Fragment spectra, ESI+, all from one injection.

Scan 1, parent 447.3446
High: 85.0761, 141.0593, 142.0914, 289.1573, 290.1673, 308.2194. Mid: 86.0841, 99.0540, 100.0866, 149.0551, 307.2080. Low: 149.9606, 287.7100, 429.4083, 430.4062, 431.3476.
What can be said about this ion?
Best ion formula, uncertain: C28H47O4+. This scan alone may not settle the call. Some main peaks are unassigned, so the spectrum may be mixed. Observed at 1043 s.

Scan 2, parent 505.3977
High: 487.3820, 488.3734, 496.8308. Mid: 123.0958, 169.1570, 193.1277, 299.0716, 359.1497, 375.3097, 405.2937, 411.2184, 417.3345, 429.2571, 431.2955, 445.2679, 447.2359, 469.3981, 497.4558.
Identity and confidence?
Best ion formula, uncertain: C30H53N2O4+. Observed at 1046 s.

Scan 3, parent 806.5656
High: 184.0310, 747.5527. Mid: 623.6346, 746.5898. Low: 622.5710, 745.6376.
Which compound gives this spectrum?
C46H81NO8P+; most likely C46H80NO8P as [M+H]+. No structure assigned. Likely class: Glycerophospholipids. Confidence 0.79. Observed at 1048 s.
Fragment ions: m/z 747.5527 C44H78NO6P+•

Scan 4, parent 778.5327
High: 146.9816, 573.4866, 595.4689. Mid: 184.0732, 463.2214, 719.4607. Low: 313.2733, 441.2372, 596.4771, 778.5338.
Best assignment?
Best ion formula, uncertain: C42H78NNaO8P+. Confidence 0.51. Observed at 1061 s.
Fragment ions: m/z 146.9816 C2H5NaO4P+; m/z 313.2733 C19H37O3+; m/z 463.2214 C23H37NaO6P+; m/z 573.4866 C37H65O4+; m/z 719.4607 C39H69NaO8P+ loss of C3H9N; m/z 778.5338 C42H78NNaO8P+ (precursor)

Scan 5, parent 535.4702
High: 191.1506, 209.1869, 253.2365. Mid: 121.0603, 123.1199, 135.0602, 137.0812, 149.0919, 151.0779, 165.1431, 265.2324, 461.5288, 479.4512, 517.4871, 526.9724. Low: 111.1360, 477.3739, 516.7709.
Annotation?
The ion is C34H63O4+. This scan alone may not settle the call. Observed at 1067 s.

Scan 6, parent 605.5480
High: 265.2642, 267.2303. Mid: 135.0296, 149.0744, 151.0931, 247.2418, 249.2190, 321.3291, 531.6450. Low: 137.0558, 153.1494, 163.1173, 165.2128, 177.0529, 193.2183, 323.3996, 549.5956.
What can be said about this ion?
The ion is C39H73O4+. This scan alone may not settle the call. Observed at 1100 s.

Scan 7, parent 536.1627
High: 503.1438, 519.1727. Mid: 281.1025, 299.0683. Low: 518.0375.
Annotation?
Reads as siloxane background ion. This scan alone may not settle the call. Confidence 0.93. Observed at 1108 s.

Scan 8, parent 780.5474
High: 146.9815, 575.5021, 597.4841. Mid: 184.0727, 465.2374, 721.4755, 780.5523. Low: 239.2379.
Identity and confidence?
C42H80NNaO8P+; most likely C42H80NO8P as [M+Na]+. No structure assigned. Confidence 0.83. Observed at 1127 s.
Fragment ions: m/z 146.9815 C2H5NaO4P+; m/z 465.2374 C23H39NaO6P+; m/z 575.5021 C37H67O4+; m/z 721.4755 C39H71NaO8P+ loss of C3H9N; m/z 780.5523 C42H80NNaO8P+ (precursor)

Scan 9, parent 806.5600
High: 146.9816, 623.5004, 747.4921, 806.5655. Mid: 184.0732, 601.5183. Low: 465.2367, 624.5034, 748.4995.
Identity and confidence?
Best ion formula, uncertain: C44H82NNaO8P+. Likely class: Glycerophospholipids. Confidence 0.74. Observed at 1134 s.
Fragment ions: m/z 146.9816 C2H5NaO4P+; m/z 601.5183 C39H69O4+; m/z 747.4921 C41H73NaO8P+ loss of C3H9N; m/z 806.5655 C44H82NNaO8P+ (precursor)

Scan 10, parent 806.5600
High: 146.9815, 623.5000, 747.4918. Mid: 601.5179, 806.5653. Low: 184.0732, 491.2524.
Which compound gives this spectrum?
Likely the lipid PC 36:3 (C44H82NO8P, [M+Na]+). Confidence 0.83. Observed at 1156 s.
Fragment ions: m/z 146.9815 C2H5NaO4P+; m/z 601.5179 C39H69O4+; m/z 747.4918 C41H73NaO8P+ loss of C3H9N; m/z 806.5653 C44H82NNaO8P+ (precursor)

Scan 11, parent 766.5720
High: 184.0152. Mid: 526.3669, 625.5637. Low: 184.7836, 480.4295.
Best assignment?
Best ion formula, uncertain: C44H81NO7P+. This scan alone may not settle the call. Confidence 0.77. Observed at 1168 s.
Fragment ions: m/z 184.0152 C7H7NO3P+

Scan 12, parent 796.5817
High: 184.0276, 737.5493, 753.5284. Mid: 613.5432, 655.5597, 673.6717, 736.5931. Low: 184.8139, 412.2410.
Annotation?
C45H83NO8P+; most likely C45H82NO8P as [M+H]+. No structure assigned. This scan alone may not settle the call. Confidence 0.91. Observed at 1175 s.
Fragment ions: m/z 184.0276 C8H9O3P+•; m/z 753.5284 C42H76NO8P+•

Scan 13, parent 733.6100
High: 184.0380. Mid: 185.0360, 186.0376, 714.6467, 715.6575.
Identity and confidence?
Best ion formula, uncertain: C41H84N2O6P+. The selected precursor is its M+2 isotope peak. Observed at 1209 s.

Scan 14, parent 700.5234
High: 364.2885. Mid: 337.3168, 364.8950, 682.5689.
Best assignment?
Best ion formula, uncertain: C39H75NO7P+. This scan alone may not settle the call. Confidence 0.76. Observed at 1213 s.

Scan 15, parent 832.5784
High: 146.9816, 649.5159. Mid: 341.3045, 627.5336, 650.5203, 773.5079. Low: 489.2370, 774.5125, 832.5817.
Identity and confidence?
Tentatively the lipid PC 38:4 (C46H84NO8P, [M+Na]+). Confidence 0.50. Observed at 1222 s.
Fragment ions: m/z 146.9816 C2H5NaO4P+; m/z 341.3045 C21H41O3+; m/z 489.2370 C25H39NaO6P+; m/z 627.5336 C41H71O4+; m/z 773.5079 C43H75NaO8P+ loss of C3H9N; m/z 832.5817 C46H84NNaO8P+ (precursor)

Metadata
Source given for the study: Homo sapiens
MS platform: LTQ Velos ETD
Sample: method: LC-MS/MS lipidomics positive mode
Data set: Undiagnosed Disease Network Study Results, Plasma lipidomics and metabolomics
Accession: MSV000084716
